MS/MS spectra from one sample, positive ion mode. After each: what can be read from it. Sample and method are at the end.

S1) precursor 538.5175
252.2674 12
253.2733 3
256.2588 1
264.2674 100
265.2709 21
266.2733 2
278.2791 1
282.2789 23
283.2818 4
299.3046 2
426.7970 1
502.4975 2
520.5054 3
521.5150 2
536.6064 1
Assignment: Probably Cer 34:1;O2, C34H67NO3, as [M+H]+. This scan alone may not settle the call. Confidence 0.73. Observed at 11.3 min.
Peak formulas, by exact mass: 252.2674 C17H34N+; 264.2674 C18H34N+; 282.2789 C18H36NO+

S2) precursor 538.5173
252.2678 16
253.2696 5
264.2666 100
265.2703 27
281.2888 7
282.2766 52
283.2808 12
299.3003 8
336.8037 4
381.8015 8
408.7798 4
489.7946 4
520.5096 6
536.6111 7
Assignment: Probably Cer 34:1;O2, C34H67NO3, as [M+H]+. Confidence 0.77. Observed at 11.3 min.
Peak formulas, by exact mass: 252.2678 C17H34N+; 264.2666 C18H34N+; 282.2766 C18H36NO+; 520.5096 C34H66NO2+

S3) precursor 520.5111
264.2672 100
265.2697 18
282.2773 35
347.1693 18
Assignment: The ion is C34H66NO2+. Confidence 1.00. Observed at 11.3 min.
Peak formulas, by exact mass: 264.2672 C18H34N+; 282.2773 C18H36NO+

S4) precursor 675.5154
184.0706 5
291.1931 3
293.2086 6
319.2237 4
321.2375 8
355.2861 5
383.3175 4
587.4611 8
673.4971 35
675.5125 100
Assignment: Best ion formula, uncertain: C39H72NaO7+. This ion alone may not settle the call. Confidence 0.66. Observed at 11.4 min.
Peak formulas, by exact mass: 321.2375 C18H34NaO3+; 355.2861 C21H39O4+; 383.3175 C23H43O4+; 675.5125 C39H72NaO7+ precursor

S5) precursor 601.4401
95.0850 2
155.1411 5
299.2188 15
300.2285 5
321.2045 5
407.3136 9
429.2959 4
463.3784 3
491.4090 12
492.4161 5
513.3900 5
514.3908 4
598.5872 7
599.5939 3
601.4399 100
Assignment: Best ion formula, uncertain: C35H62NaO6+. Observed at 11.4 min.
Peak formulas, by exact mass: 95.0850 C7H11+; 155.1411 C10H19O+; 429.2959 C25H42NaO4+; 601.4399 C35H62NaO6+ precursor

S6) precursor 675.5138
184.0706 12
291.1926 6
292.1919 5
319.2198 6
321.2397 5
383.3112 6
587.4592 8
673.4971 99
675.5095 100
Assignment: Best ion formula, uncertain: C39H72NaO7+. This scan alone may not settle the call. Observed at 11.4 min.

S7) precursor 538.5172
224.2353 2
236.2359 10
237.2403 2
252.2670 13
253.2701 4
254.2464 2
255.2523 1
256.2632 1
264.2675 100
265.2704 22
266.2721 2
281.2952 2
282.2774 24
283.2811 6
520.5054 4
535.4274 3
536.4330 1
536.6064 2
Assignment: Probably Cer 34:1;O2, C34H67NO3, as [M+H]+. This scan alone may not settle the call. Confidence 0.72. Observed at 11.4 min.
Peak formulas, by exact mass: 236.2359 C16H30N+; 252.2670 C17H34N+; 264.2675 C18H34N+; 282.2774 C18H36NO+

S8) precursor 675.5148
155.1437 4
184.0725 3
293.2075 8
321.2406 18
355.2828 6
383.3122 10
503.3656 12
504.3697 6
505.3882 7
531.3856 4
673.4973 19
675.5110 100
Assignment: Best ion formula, uncertain: C39H72NaO7+. This scan alone may not settle the call. Confidence 0.84. Observed at 11.5 min.
Peak formulas, by exact mass: 155.1437 C10H19O+; 503.3656 C29H52NaO5+; 675.5110 C39H72NaO7+ precursor

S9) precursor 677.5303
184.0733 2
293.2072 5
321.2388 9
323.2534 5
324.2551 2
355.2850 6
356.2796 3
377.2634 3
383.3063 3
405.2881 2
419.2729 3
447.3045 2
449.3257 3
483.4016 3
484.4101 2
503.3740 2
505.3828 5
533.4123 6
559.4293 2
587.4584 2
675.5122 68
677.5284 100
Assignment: Best ion formula, uncertain: C39H74NaO7+. Observed at 11.6 min.

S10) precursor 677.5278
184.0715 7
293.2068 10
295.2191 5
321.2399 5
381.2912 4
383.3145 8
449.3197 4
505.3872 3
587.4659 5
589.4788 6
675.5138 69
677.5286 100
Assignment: Best ion formula, uncertain: C39H74NaO7+. Observed at 11.7 min.

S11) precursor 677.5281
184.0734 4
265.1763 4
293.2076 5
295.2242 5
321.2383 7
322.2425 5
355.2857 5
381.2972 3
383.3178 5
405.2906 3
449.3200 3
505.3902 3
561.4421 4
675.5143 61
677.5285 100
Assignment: Best ion formula, uncertain: C39H74NaO7+. Observed at 11.7 min.

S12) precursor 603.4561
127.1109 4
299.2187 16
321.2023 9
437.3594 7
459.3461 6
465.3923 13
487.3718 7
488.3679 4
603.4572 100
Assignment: Best ion formula, uncertain: C35H64NaO6+. Observed at 11.8 min.
Peak formulas, by exact mass: 127.1109 C8H15O+; 459.3461 C27H48NaO4+; 487.3718 C29H52NaO4+; 603.4572 C35H64NaO6+ precursor

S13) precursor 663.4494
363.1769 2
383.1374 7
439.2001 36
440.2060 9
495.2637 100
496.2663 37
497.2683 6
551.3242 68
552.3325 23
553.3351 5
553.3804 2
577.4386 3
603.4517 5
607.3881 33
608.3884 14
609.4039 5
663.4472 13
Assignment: Likely Tris(2,4-di-tert-butylphenyl)phosphate, CC(C)(C)c1ccc(OP(=O)(Oc2ccc(C(C)(C)C)cc2C(C)(C)C)Oc2ccc(C(C)(C)C)cc2C(C)(C)C)c(C(C)(C)C)c1 (C42H63O4P, [M+H]+). Confidence 0.84. Observed at 11.8 min.
Peak formulas, by exact mass: 383.1374 C22H24O4P+; 439.2001 C26H32O4P+; 495.2637 C30H40O4P+; 551.3242 C34H48O4P+; 607.3881 C38H56O4P+; 609.4039 C38H58O4P+; 663.4472 C42H64O4P+ precursor
Structure candidates for C42H63O4P [M+H]+, most likely first: 0.84 Tris(2,4-di-tert-butylphenyl)phosphate, CC(C)(C)c1ccc(OP(=O)(Oc2ccc(C(C)(C)C)cc2C(C)(C)C)Oc2ccc(C(C)(C)C)cc2C(C)(C)C)c(C(C)(C)C)c1; 0.16 none of these

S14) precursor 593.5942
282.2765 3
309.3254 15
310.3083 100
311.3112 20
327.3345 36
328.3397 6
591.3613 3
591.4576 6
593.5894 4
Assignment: Likely CCCCCCCCCCCCCCCCCC(=O)NCCNC(=O)CCCCCCCCCCCCCCCCC or a close isomer (C38H76N2O2, [M+H]+). Confidence 0.75. Observed at 11.9 min.
Peak formulas, by exact mass: 309.3254 C20H41N2+; 310.3083 C20H40NO+; 327.3345 C20H43N2O+
Structure candidates for C38H76N2O2 [M+H]+, most likely first: 0.75 CCCCCCCCCCCCCCCCCC(=O)NCCNC(=O)CCCCCCCCCCCCCCCCC; 0.25 none of these

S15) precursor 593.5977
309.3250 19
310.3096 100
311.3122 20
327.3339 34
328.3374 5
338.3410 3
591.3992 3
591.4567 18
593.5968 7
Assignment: Likely CCCCCCCCCCCCCCCCCC(=O)NCCNC(=O)CCCCCCCCCCCCCCCCC or a close isomer (C38H76N2O2, [M+H]+). Confidence 0.75. Observed at 11.9 min.
Peak formulas, by exact mass: 309.3250 C20H41N2+; 310.3096 C20H40NO+; 327.3339 C20H43N2O+; 593.5968 C38H77N2O2+ precursor
Structure candidates for C38H76N2O2 [M+H]+, most likely first: 0.75 CCCCCCCCCCCCCCCCCC(=O)NCCNC(=O)CCCCCCCCCCCCCCCCC; 0.25 none of these

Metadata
Source given for the study: food metagenome
MS platform: maXis
Study design: Food and beverage samples from Italy, including plants, insects, dairy and processed foods, were profiled by untargeted LC-MS/MS after ethanol-water extraction. The design is a survey of many food types, with no treatment groups.
Material: goat cheese
Extract: ethanol-water (19:1)
Method: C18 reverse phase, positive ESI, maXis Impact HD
Data set: GFOP - Food - Italy - Italy plate2
Tags: food, Italy
